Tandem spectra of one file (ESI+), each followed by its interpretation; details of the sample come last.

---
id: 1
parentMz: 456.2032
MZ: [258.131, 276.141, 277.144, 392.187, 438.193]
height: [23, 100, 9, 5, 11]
Tentative formulas, best first: C20H35NNaO7S+ 0.11. Retention 0.6 min.

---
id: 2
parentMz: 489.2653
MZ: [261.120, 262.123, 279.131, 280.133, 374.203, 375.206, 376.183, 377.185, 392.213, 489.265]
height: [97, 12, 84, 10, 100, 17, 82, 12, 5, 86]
Tentative formulas, best first: C23H41N2O7S+ 0.34. Retention 2.1 min.

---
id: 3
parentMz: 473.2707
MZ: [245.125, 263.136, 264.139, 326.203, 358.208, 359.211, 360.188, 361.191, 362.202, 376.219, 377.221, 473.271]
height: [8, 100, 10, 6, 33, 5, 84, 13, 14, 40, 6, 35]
Tentative formulas, best first: C23H41N2O6S+ 0.65. The first would be C23H40N2O6S as [M+H]+. Retention 2.6 min.

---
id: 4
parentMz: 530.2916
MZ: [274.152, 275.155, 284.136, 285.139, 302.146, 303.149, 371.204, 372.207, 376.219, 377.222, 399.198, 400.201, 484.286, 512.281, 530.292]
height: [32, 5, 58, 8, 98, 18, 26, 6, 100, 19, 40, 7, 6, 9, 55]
Tentative formulas, best first: C25H44N3O7S+ 0.48. Retention 2.7 min.

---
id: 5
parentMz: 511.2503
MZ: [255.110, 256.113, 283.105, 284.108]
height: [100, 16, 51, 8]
Tentative formulas, best first: C25H39N2O7S+ 0.30. Retention 3.8 min.

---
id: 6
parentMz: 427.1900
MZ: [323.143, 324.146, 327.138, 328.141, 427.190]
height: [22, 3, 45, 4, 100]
Not annotated. Retention 4.3 min.

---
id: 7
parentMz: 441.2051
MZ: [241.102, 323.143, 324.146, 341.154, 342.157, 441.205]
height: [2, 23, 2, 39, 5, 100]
Not annotated. Retention 4.7 min.

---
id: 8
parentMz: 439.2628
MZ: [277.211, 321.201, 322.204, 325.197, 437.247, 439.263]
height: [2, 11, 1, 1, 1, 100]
Tentative formulas, best first: C23H39N2O4S+ 0.11. Retention 5.9 min.

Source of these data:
Source: Streptomyces sp. S29 and Botrytis cinerea
Acquired on: Bruker maXis II
Preparation in this study: Sec-butanol extracts of ISP2 cultures, desferrioxamine-rich fractions, LC-MS on a Bruker maXis II.
Sample metadata: treatment: co-culture with Botrytis cinerea; medium: ISP2
Project: Lupine rhizosphere culture collection - Streptomyces sp. S29 coculture dataset
Repository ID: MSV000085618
